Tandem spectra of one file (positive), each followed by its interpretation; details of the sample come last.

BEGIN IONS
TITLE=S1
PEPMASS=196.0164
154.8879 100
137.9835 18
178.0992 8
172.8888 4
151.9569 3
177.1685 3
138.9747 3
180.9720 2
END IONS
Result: Reads as inorganic or metal-containing ion. Estimated probability 0.65. RT = 305 s Energy setting: 35.

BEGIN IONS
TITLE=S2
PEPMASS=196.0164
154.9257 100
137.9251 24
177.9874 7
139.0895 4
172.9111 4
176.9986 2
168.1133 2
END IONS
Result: Reads as inorganic or metal-containing ion. Estimated probability 0.80. RT = 307 s Energy setting: 35.

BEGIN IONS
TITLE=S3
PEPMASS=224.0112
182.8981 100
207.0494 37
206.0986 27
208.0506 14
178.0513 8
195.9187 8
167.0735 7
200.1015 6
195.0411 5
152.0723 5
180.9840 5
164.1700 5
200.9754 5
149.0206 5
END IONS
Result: Reads as inorganic or metal-containing ion. This scan alone may not settle the call. Estimated probability 0.78. RT = 312 s Energy setting: 35.

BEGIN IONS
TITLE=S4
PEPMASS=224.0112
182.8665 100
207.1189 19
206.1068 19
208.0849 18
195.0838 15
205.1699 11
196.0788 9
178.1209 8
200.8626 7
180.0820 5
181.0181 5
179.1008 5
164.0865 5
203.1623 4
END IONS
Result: Reads as inorganic or metal-containing ion. This scan alone may not settle the call. Estimated probability 0.78. RT = 315 s Energy setting: 35.

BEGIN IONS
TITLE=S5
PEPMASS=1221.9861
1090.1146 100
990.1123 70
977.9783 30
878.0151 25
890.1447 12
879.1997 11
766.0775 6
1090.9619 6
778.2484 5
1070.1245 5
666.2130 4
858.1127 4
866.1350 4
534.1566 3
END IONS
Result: Best ion formula, uncertain: C75H134N2O8P+. Much of the strong signal is not assigned to this ion. RT = 318 s Energy setting: 35.

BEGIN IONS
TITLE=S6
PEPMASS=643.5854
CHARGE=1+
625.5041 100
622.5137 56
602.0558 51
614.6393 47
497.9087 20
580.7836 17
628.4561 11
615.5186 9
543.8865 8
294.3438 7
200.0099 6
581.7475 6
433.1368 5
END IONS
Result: Reads as inorganic or metal-containing ion. Estimated probability 0.65. RT = 319 s Energy setting: 35.

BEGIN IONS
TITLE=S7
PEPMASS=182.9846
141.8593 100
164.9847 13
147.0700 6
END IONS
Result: Reads as inorganic or metal-containing ion. Estimated probability 0.65. The spectrum may be mixed. RT = 324 s Energy setting: 35.

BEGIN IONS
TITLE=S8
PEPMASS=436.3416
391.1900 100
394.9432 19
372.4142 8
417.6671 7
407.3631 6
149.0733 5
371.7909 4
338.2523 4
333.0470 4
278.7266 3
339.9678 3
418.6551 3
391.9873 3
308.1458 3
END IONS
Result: Best ion formula, uncertain: C26H46NO4+. This scan alone may not settle the call. Much of the strong signal is not assigned to this ion. The spectrum may be mixed. RT = 328 s Energy setting: 35.

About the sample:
Listed for the study as a whole: Petroselinum crispum, blank sample
Mass spectrometer: LTQ-FT (Thermo Fisher Scientific)
Sample metadata: organism: Petroselinum crispum; treatment: cultivation shelf grown; cultivar: Paramount
Study: LC-MS analysis of parsley
